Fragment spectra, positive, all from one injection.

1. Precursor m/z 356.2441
[85.0648,2]  [107.0860,2]  [109.1014,4]  [111.0445,3]
[153.0549,5] [C8H9O3+]  [174.1894,2]  [181.0509,3]  [209.1176,77] [C12H17O3+ loss of C7H17NO2]
[237.1126,100]  [255.1232,35] [C13H19O5+ loss of C6H15N]  [293.1749,24] [C17H25O4+ loss of C2H9NO]  [293.7374,2]
[311.1855,54] [C17H27O5+ loss of C2H7N]
Call: C19H34NO5+; most likely C19H30O5 as [M+NH4]+. No structure assigned. Estimated probability 0.87. RT 4.2 min.

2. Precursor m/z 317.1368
[79.0545,2] [C6H7+]  [81.0702,3] [C6H9+]  [93.0702,3] [C7H9+]  [95.0855,4] [C7H11+]
[97.0650,2] [C6H9O+]  [97.1015,2] [C7H13+]  [107.0857,4] [C8H11+]  [109.0652,2] [C7H9O+]
[109.1015,6] [C8H13+]  [113.0962,2] [C7H13O+]  [118.0865,4]  [119.0858,2] [C9H11+ loss of C7H11NaO5]
[121.1002,2]  [123.0808,2] [C8H11O+ loss of C8H11NaO4]  [133.1010,4] [C10H13+ loss of C6H9NaO5]  [161.0965,2] [C11H13O+ loss of C5H9NaO4]
[171.1179,2] [C13H15+ loss of C3H7NaO5]  [218.1906,4]  [219.1945,13]  [271.2050,2]
[299.1996,3]  [317.1369,100] [C16H22NaO5+ precursor]
Call: C16H22NaO5+; most likely C16H22O5 as [M+Na]+. No structure assigned. Likely class: Benzene and substituted derivatives. This scan alone may not settle the call. Estimated probability 0.85. RT 4.2 min.

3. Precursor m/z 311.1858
[111.0441,4]  [153.0548,8] [C8H9O3+ loss of C9H18O2]  [181.0497,4]  [181.1225,3]
[191.1069,4] [C12H15O2+ loss of C5H12O3]  [209.1175,100] [C12H17O3+ loss of C5H10O2]  [237.1125,88] [C13H17O4+ loss of C4H10O]  [255.1230,17] [C13H19O5+ loss of C4H8]
[293.1754,9] [C17H25O4+ loss of H2O]  [311.1860,8] [C17H27O5+ precursor]
Call: Tentative composition C17H27O5+. Estimated probability 0.83. RT 4.2 min.

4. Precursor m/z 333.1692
[81.0705,3] [C6H9+]  [95.0491,2] [C6H7O+]  [95.0856,3] [C7H11+]  [97.1014,2] [C7H13+]
[98.9845,12]  [107.0859,2] [C8H11+]  [109.1013,3] [C8H13+]  [121.1015,2] [C9H13+]
[149.0601,6] [C9H9O2+ loss of C8H17NaO3]  [150.0633,6]  [165.1281,3] [C11H17O+ loss of C6H9NaO4]  [176.9901,3]
[195.0650,4] [C10H11O4+ loss of C7H15NaO]  [243.1283,3]  [255.1006,2]  [269.1066,2]
[277.1071,3]  [279.2332,3]  [287.1162,13]  [305.1282,2]
[315.1955,2]  [333.1683,100] [C17H26NaO5+ precursor]
Call: C17H26NaO5+; most likely C17H26O5 as [M+Na]+. No structure assigned. Another ion of the same compound would help confirm this. Estimated probability 0.73. RT 4.2 min.

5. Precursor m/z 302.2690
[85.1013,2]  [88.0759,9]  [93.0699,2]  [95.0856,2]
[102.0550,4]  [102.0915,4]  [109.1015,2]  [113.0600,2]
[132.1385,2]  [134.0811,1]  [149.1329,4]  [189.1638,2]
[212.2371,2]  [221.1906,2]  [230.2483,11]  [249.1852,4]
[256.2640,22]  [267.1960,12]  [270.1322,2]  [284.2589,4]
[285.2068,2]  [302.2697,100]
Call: Neutral losses: H2O to 284.2589, CH2O2 to 256.2640. Small ions: 134.0811 C5H12NO3+, 132.1385 C7H18NO+, 102.0915 C5H12NO+, 102.0550 C4H8NO2+, 95.0856 C7H11+, 93.0699 C7H9+, 88.0759 C4H10NO+, 85.1013 C6H13+. No formula scored well. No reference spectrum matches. RT 4.2 min.

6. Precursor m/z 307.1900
[83.0859,2] [C6H11+]  [93.0708,2] [C7H9+]  [95.0859,4] [C7H11+]  [97.0110,2]
[97.0654,3] [C6H9O+]  [109.0651,4] [C7H9O+ loss of C11H18O3]  [109.1018,4] [C8H13+ loss of C10H14O4]  [119.0856,2] [C9H11+ loss of C9H16O4]
[121.1013,2] [C9H13+ loss of C9H14O4]  [131.0285,2]  [145.1014,4] [C11H13+ loss of C7H14O4]  [161.1332,3] [C12H17+ loss of C6H10O4]
[182.8442,2]  [247.1674,13]  [289.1627,6]  [307.1894,100] [C18H27O4+ precursor]
Call: Tentative composition C18H27O4+. Estimated probability 0.74. RT 4.3 min.

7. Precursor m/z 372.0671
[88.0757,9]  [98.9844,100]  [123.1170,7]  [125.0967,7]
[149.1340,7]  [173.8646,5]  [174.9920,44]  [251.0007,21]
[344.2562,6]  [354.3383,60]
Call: Small ions: 125.0967 C8H13O+, 123.1170 C9H15+, 88.0757 C4H10NO+. No formula scored well. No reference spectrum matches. RT 4.3 min.

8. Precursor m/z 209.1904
[81.0701,5] [C6H9+ loss of C8H16O]  [83.0858,17] [C6H11+ loss of C8H14O]  [84.9599,46]  [85.1015,11] [C6H13+ loss of C8H12O]
[93.0700,7] [C7H9+ loss of C7H16O]  [95.0856,32] [C7H11+ loss of C7H14O]  [97.0654,6] [C6H9O+ loss of C8H16]  [102.9704,9]
[107.0856,15] [C8H11+ loss of C6H14O]  [109.1013,18] [C8H13+ loss of C6H12O]  [111.0804,7] [C7H11O+ loss of C7H14]  [121.1012,11] [C9H13+ loss of C5H12O]
[125.0962,32] [C8H13O+ loss of C6H12]  [125.9864,5]  [135.1169,29] [C10H15+ loss of C4H10O]  [143.9970,13]
[145.0008,8]  [151.1483,5] [C11H19+ loss of C3H6O]  [153.1275,68] [C10H17O+ loss of C4H8]  [167.1433,10] [C11H19O+ loss of C3H6]
[191.1800,11] [C14H23+ loss of H2O]  [209.1902,100] [C14H25O+ precursor]
Call: Ion formula C14H25O+; adduct and structure open. Estimated probability 1.00. RT 4.3 min.
Structure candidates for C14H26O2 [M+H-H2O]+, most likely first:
- 0.30 2,4,7,9-Tetramethyl-5-decyne-4,7-diol, CC(C)CC(C)(O)C#CC(C)(O)CC(C)C
- 0.70 other

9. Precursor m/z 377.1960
[81.0702,8] [C6H9+]  [85.0651,37] [C5H9O+]  [93.0701,13] [C7H9+]  [95.0857,10] [C7H11+]
[113.0597,9] [C6H9O2+]  [123.0807,7] [C8H11O+]  [149.0966,14] [C10H13O+]  [151.0754,7] [C9H11O2+]
[151.1118,10] [C10H15O+]  [175.1123,6] [C12H15O+]  [197.0811,100] [C10H13O4+ loss of C11H16O2]  [217.0864,16] [C13H13O3+ loss of C8H16O3]
[221.0814,8] [C12H13O4+ loss of C9H16O2]  [231.1023,16] [C14H15O3+ loss of C7H14O3]  [235.0965,13] [C13H15O4+ loss of C8H14O2]  [249.1125,10] [C14H17O4+ loss of C7H12O2]
[261.1140,8]  [285.1375,15]  [295.1224,9]  [313.1335,40]
[359.1859,13] [C21H27O5+ loss of H2O]  [377.1906,9]
Call: Tentative composition C21H29O6+. Estimated probability 0.89. RT 4.3 min.

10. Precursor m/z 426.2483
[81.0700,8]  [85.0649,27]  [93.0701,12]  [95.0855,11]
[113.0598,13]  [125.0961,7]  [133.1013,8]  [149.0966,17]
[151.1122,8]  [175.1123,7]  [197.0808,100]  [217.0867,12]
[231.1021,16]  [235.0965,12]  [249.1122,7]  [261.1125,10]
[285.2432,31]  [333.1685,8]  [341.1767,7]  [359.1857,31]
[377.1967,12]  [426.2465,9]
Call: Small ions: 151.1122 C10H15O+, 149.0966 C10H13O+, 133.1013 C10H13+, 125.0961 C8H13O+, 113.0598 C6H9O2+, 95.0855 C7H11+, 93.0701 C7H9+, 85.0649 C5H9O+, 81.0700 C6H9+. Tentative formulas, best first: C22H36NO7+, score 0.46. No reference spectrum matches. RT 4.3 min.

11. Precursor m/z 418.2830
[81.0701,5] [C6H9+]  [93.0699,5] [C7H9+]  [95.0858,8] [C7H11+]  [101.0599,8] [C5H9O2+]
[109.1013,79] [C8H13+]  [111.0439,12] [C6H7O2+]  [119.0859,8] [C9H11+]  [129.0546,20] [C6H9O3+]
[137.0963,7] [C9H13O+]  [147.0652,10] [C6H11O4+]  [155.1067,10] [C9H15O2+]  [173.1175,35] [C9H17O3+]
[175.0154,5]  [183.1018,11] [C10H15O3+]  [201.1126,37] [C10H17O4+]  [229.1439,100] [C12H21O4+ loss of C9H19NO3]
[329.1602,7]  [331.1309,24]  [383.2439,68] [C21H35O6+ loss of H2O + NH3]  [385.9844,23]
[387.1936,12]  [401.2162,14]
Call: Tentative composition C21H40NO7+. Estimated probability 0.56. RT 4.3 min.

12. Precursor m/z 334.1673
[81.0700,4] [C6H9+]  [83.0856,10] [C6H11+]  [95.0857,4] [C7H11+]  [97.1014,18] [C7H13+]
[109.1018,4] [C8H13+]  [111.1168,10] [C8H15+]  [123.1169,4]  [167.9938,100] [C7H6NS2+ loss of C12H22]
[263.1739,3]  [299.2224,4]  [316.1986,2]  [334.1664,42] [C19H28NS2+ precursor]
Call: C19H28NS2+; most likely C19H27NS2 as [M+H]+. No structure assigned. Estimated probability 0.84. RT 4.4 min.

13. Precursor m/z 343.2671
[77.0056,21] [C2H5OS+]  [81.0701,20] [C6H9+]  [83.0858,7] [C6H11+]  [95.0160,100] [C2H7O2S+]
[95.0857,23] [C7H11+]  [97.1014,5] [C7H13+]  [105.0335,9]  [109.1014,14] [C8H13+]
[117.0365,4]  [118.0321,6]  [121.1013,7] [C9H13+]  [123.1169,7] [C9H15+]
[132.0446,19]  [163.0759,18]  [247.2418,4] [C18H31+ loss of C2H8O2S]  [251.0821,7]
[287.2043,5] [C16H31O2S+ loss of C4H8]  [297.1238,5]  [307.2442,5]  [308.2953,6]
[325.2563,63] [C20H37OS+ loss of H2O]  [343.2663,11] [C20H39O2S+ precursor]
Call: C20H39O2S+; most likely C20H38O2S as [M+H]+. No structure assigned. Estimated probability 0.73. RT 4.4 min.
Structure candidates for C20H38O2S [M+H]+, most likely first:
- 0.18 CCCCCC=CCC=CCCCCCCCCS(=O)CCO (in silico)
- 0.82 other

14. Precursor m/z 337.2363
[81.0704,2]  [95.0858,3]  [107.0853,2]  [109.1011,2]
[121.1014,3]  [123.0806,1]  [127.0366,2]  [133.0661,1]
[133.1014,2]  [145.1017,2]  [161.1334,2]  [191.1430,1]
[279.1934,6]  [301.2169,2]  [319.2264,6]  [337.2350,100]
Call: Neutral losses: H2O to 319.2264. Small ions: 161.1334 C12H17+, 145.1017 C11H13+, 133.1014 C10H13+, 123.0806 C8H11O+, 121.1014 C9H13+, 109.1011 C8H13+, 107.0853 C8H11+, 95.0858 C7H11+, 81.0704 C6H9+. No formula scored well. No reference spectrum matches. RT 4.4 min.

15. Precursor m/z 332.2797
[81.0703,8] [C6H9+]  [83.0857,16] [C6H11+]  [87.0443,5] [C4H7O2+]  [93.0700,13] [C7H9+]
[95.0857,42] [C7H11+]  [97.0648,10] [C6H9O+]  [97.1014,6] [C7H13+]  [105.0338,6] [C7H5O+]
[107.0856,30] [C8H11+]  [109.1014,32] [C8H13+]  [111.0805,5] [C7H11O+]  [119.0857,4]
[121.1012,25] [C9H13+]  [123.1170,6] [C9H15+]  [125.0964,6] [C8H13O+]  [135.1169,100] [C10H15+ loss of C8H23NO4]
[149.0600,70]  [149.1326,13] [C11H17+ loss of C7H21NO4]  [151.1484,5] [C11H19+ loss of C7H19NO4]  [153.1275,26] [C10H17O+ loss of C8H21NO3]
[191.1796,46]  [209.1906,7]
Call: Tentative composition C18H38NO4+. Estimated probability 0.59. RT 4.4 min.
Structure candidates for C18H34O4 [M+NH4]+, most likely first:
- 0.20 CC(C)CC(C)(C#CC(C)(CC(C)C)OCCO)OCCO
- 0.80 other

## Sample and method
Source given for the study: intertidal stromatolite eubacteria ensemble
MS platform: Q Exactive
Preparation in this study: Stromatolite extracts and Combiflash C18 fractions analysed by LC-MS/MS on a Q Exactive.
Setting: intertidal pool
Dataset: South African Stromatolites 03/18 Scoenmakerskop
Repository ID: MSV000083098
